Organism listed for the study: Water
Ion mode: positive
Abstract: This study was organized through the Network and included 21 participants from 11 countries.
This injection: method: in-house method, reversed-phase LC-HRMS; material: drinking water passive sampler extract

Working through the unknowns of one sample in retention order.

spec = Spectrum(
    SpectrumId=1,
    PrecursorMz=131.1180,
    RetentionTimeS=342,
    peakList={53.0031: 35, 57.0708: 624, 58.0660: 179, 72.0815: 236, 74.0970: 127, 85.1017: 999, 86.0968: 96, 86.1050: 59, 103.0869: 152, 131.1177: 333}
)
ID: Likely formula C6H14N2O ([M+H]+, ion C6H15N2O+).
Annotated peaks: 57.0708 C4H9+; 58.0660 C3H8N+; 72.0815 C4H10N+; 74.0970 C4H12N+; 86.0968 C5H12N+; 103.0869 C4H11N2O+; 131.1177 C6H15N2O+ precursor
Chance of each structure for C6H14N2O [M+H]+: N-butyl-N-ethylnitrous amide, CCCCN(CC)N=O, p=0.31; other, p=0.69

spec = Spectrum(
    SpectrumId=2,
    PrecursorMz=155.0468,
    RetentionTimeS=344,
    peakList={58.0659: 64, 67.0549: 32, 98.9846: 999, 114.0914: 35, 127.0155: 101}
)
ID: Ion formula probably C4H12O4P+. Possibly formed in the source.
Annotated peaks: 98.9846 H4O4P+; 127.0155 C2H8O4P+

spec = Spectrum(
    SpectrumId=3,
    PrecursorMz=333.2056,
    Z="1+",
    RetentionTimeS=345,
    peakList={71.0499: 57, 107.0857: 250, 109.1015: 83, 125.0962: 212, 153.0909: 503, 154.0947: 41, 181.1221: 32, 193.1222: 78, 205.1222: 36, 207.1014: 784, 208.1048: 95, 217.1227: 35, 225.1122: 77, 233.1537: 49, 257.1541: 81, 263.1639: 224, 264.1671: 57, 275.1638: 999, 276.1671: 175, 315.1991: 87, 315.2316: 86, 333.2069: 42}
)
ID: Tentatively Cannabichromanon, CCCCCc1cc(O)c2c(c1)OC(C)(C)C(CCC(C)=O)C2=O or a related isomer (C20H28O4, [M+H]+). Class: Benzopyrans.
Annotated peaks: 71.0499 C4H7O+; 107.0857 C8H11+; 109.1015 C8H13+; 125.0962 C8H13O+; 153.0909 C9H13O2+; 193.1222 C12H17O2+; 207.1014 C12H15O3+; 225.1122 C12H17O4+; 233.1537 C15H21O2+; 257.1541 C17H21O2+; 263.1639 C16H23O3+; 275.1638 C17H23O3+; 333.2069 C20H29O4+ precursor
Chance of each structure for C20H28O4 [M+H]+: Cannabichromanon, CCCCCc1cc(O)c2c(c1)OC(C)(C)C(CCC(C)=O)C2=O, p=0.47; other, p=0.53

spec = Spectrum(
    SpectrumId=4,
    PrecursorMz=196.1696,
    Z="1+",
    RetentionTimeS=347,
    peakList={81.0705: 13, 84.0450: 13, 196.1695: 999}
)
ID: Ion formula C12H22NO+; adduct and structure open.
Annotated peaks: 81.0705 C6H9+; 84.0450 C4H6NO+; 196.1695 C12H22NO+ precursor
Chance of each structure for C12H21NO [M+H]+: N-prop-2-ynylnonanamide, C#CCNC(=O)CCCCCCCC, p=0.07; CCCCCC=CCC1CCC(=O)N1 (in silico), p=0.03; other, p=0.90

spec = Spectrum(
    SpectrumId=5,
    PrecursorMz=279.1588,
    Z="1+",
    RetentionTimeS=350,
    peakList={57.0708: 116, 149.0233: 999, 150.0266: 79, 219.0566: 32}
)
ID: Likely formula C16H22O4 ([M+H]+, ion C16H23O4+).
Annotated peaks: 57.0708 C4H9+; 149.0233 C8H5O3+
Chance of each structure for C16H22O4 [M+H]+: Dibutyl phthalate, CCCCOC(=O)c1ccccc1C(=O)OCCCC, p=0.30; Diisobutyl phthalate, CC(C)COC(=O)c1ccccc1C(=O)OCC(C)C, p=0.08; other, p=0.62

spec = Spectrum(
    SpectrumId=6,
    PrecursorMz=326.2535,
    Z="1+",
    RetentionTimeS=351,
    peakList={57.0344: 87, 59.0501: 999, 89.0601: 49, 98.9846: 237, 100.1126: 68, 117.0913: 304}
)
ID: Tentatively PPG (5), CC(O)COC(C)COC(C)COC(C)COC(C)CO (C15H32O6, [M+NH4]+). This scan alone may not settle the call.
Annotated peaks: 57.0344 C3H5O+; 59.0501 C3H7O+; 89.0601 C4H9O2+; 117.0913 C6H13O2+
Chance of each structure for C15H32O6 [M+NH4]+: PPG (5), CC(O)COC(C)COC(C)COC(C)COC(C)CO, p=0.66; OCCCOCCCOCCCOCCCOCCCO, p=0.08; CC(O)COCC(C)OC(C)COCC(C)OC(C)CO, p=0.03; other, p=0.23

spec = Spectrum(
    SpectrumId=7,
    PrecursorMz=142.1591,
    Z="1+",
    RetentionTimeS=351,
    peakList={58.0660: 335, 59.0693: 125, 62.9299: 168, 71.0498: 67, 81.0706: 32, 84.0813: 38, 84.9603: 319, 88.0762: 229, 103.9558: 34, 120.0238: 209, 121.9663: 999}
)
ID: Ion formula probably C9H20N+. The call may need more than this one scan. Much of the strong signal is not assigned to this ion.

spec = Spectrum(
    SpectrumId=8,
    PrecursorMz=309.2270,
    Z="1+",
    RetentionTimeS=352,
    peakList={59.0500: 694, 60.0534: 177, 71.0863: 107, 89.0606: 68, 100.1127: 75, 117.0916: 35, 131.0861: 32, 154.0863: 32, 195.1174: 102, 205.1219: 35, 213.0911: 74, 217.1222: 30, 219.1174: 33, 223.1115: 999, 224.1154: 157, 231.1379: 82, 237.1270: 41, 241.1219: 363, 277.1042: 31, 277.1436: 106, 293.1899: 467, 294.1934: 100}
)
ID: Ion formula probably C15H33O6+. Much of the strong signal is not assigned to this ion.

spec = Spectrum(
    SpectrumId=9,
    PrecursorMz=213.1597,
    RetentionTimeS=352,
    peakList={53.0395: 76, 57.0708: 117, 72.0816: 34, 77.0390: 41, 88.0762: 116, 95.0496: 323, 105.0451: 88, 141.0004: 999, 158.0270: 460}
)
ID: Ion formula C11H21N2O2+; adduct and structure open. Another ion of the same compound would help confirm this. Much of the strong signal is not assigned to this ion.

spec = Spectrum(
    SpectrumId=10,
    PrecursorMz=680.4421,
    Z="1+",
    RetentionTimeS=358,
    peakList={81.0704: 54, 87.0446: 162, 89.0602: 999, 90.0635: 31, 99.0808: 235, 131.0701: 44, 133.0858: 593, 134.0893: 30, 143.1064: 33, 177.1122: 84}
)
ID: Tentatively OCCOCCOCCOCCOCCOCCOCCCCOCCOCCOCCOCCOCCOCCOCCO or a related isomer (C30H62O15, [M+NH4]+). Class: Organooxygen compounds.
Annotated peaks: 81.0704 C6H9+; 87.0446 C4H7O2+; 89.0602 C4H9O2+; 99.0808 C6H11O+; 131.0701 C6H11O3+; 133.0858 C6H13O3+; 177.1122 C8H17O4+
Chance of each structure for C30H62O15 [M+NH4]+: CCOCCOCCOCCOCCOCCOCCOCCOCCOCCOCCOCCOCCOCCOCCO, p=0.30; OCCOCCOCCOCCOCCOCCOCCCCOCCOCCOCCOCCOCCOCCOCCO, p=0.17; other, p=0.53

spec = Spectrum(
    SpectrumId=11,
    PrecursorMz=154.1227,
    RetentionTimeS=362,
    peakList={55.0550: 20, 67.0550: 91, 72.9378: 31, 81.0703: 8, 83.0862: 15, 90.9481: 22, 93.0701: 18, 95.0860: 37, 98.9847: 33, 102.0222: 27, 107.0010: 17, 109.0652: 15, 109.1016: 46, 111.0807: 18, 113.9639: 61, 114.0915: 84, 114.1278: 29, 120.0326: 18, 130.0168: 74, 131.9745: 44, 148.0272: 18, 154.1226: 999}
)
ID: Ion formula C9H16NO+; adduct and structure open. This scan alone may not settle the call.
Annotated peaks: 55.0550 C4H7+; 67.0550 C5H7+; 81.0703 C6H9+; 83.0862 C6H11+; 93.0701 C7H9+; 95.0860 C7H11+; 109.0652 C7H9O+; 109.1016 C8H13+; 111.0807 C7H11O+; 114.0915 C6H12NO+; 154.1226 C9H16NO+ precursor
Chance of each structure for C9H15NO [M+H]+: Gabapentin-lactam, O=C1CC2(CCCCC2)CN1, p=0.11; other, p=0.89

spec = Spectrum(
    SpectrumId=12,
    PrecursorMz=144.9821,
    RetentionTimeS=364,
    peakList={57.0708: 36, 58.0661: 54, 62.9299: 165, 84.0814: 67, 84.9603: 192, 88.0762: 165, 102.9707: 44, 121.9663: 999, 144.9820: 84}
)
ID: Reads as iron adduct ion (FeC3H7NO2+).

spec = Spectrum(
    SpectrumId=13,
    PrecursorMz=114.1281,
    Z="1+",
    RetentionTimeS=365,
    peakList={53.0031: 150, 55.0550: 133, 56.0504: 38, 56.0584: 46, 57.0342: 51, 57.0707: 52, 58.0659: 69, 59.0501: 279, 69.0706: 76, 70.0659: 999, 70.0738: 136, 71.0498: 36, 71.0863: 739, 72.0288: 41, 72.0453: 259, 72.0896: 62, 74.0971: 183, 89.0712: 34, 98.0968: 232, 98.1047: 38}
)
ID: Ion formula probably C7H16N+.
Annotated peaks: 55.0550 C4H7+; 57.0707 C4H9+; 58.0659 C3H8N+; 69.0706 C5H9+; 70.0659 C4H8N+; 71.0863 C5H11+; 74.0971 C4H12N+; 98.0968 C6H12N+

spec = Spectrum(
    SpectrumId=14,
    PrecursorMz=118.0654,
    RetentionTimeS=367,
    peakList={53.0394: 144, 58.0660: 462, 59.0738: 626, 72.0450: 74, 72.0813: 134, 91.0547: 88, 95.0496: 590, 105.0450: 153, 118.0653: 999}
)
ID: Ion formula probably C8H8N+. The call may need more than this one scan.

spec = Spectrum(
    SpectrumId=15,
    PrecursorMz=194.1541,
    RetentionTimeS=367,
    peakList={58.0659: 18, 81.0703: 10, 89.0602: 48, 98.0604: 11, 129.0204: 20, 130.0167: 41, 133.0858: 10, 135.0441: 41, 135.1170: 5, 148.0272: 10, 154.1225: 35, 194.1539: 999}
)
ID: Ion formula probably C12H20NO+. The call may need more than this one scan.

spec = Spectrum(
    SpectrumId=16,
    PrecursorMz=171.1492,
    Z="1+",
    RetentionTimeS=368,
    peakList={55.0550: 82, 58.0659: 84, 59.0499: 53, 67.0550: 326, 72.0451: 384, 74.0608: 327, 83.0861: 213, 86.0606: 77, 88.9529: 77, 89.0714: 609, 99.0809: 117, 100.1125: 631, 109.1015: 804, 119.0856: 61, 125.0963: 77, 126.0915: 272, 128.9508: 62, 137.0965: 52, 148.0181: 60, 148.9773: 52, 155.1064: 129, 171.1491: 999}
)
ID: Likely formula C9H18N2O ([M+H]+, ion C9H19N2O+).
Annotated peaks: 55.0550 C4H7+; 58.0659 C3H8N+; 59.0499 C3H7O+; 67.0550 C5H7+; 72.0451 C3H6NO+; 74.0608 C3H8NO+; 83.0861 C6H11+; 86.0606 C4H8NO+; 89.0714 C3H9N2O+; 99.0809 C6H11O+; 100.1125 C6H14N+; 109.1015 C8H13+; 125.0963 C8H13O+; 126.0915 C7H12NO+; 171.1491 C9H19N2O+ precursor

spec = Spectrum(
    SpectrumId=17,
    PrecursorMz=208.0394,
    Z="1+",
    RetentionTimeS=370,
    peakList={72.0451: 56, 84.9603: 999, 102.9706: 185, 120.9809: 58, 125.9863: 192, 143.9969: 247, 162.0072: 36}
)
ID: Reads as calcium adduct ion (CaC7H10N3O2+).

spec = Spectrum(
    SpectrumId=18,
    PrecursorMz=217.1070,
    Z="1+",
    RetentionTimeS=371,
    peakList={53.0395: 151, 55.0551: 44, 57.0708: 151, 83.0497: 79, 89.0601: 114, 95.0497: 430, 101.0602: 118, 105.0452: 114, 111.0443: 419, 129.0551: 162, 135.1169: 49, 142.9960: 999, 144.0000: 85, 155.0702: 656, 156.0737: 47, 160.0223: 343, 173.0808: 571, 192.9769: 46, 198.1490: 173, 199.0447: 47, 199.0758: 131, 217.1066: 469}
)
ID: Ion formula probably C10H17O5+.
Annotated peaks: 53.0395 C4H5+; 55.0551 C4H7+; 57.0708 C4H9+; 83.0497 C5H7O+; 89.0601 C4H9O2+; 95.0497 C6H7O+; 101.0602 C5H9O2+; 111.0443 C6H7O2+; 129.0551 C6H9O3+; 155.0702 C8H11O3+; 173.0808 C8H13O4+; 217.1066 C10H17O5+ precursor

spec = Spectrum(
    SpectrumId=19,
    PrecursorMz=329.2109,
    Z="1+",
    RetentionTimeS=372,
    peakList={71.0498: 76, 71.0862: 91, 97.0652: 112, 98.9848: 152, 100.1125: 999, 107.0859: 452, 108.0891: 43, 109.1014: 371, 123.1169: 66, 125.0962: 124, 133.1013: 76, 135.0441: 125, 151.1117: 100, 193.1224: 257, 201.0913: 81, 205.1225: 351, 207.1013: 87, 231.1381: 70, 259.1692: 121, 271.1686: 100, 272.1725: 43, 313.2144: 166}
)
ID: Likely formula C21H28O3 ([M+H]+, ion C21H29O3+).
Annotated peaks: 71.0498 C4H7O+; 71.0862 C5H11+; 97.0652 C6H9O+; 107.0859 C8H11+; 109.1014 C8H13+; 123.1169 C9H15+; 125.0962 C8H13O+; 133.1013 C10H13+; 135.0441 C8H7O2+; 151.1117 C10H15O+; 193.1224 C12H17O2+; 201.0913 C13H13O2+; 205.1225 C13H17O2+; 207.1013 C12H15O3+; 231.1381 C15H19O2+; 259.1692 C17H23O2+; 271.1686 C18H23O2+

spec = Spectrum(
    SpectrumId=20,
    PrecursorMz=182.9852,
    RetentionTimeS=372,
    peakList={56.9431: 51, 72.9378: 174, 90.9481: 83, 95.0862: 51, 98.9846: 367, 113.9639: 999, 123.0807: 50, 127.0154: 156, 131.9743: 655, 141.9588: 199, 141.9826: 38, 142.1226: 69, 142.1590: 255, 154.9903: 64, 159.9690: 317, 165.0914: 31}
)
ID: Reads as iron adduct ion (FeC5H7N2O2+).

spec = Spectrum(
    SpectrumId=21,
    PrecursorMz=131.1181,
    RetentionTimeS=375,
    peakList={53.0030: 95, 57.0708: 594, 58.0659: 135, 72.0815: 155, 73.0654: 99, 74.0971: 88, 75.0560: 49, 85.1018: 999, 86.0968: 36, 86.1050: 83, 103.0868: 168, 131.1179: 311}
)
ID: Likely formula C6H14N2O ([M+H]+, ion C6H15N2O+).
Annotated peaks: 53.0030 C3HO+; 57.0708 C4H9+; 58.0659 C3H8N+; 72.0815 C4H10N+; 73.0654 C4H9O+; 74.0971 C4H12N+; 75.0560 C2H7N2O+; 103.0868 C4H11N2O+; 131.1179 C6H15N2O+ precursor
Chance of each structure for C6H14N2O [M+H]+: N-butyl-N-ethylnitrous amide, CCCCN(CC)N=O, p=0.31; other, p=0.69

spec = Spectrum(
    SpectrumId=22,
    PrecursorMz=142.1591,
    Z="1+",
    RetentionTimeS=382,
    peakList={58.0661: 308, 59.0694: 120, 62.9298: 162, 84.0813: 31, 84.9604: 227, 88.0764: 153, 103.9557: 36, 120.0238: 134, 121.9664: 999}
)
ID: Ion formula C9H20N+; adduct and structure open. This scan alone may not settle the call. Much of the strong signal is not assigned to this ion.
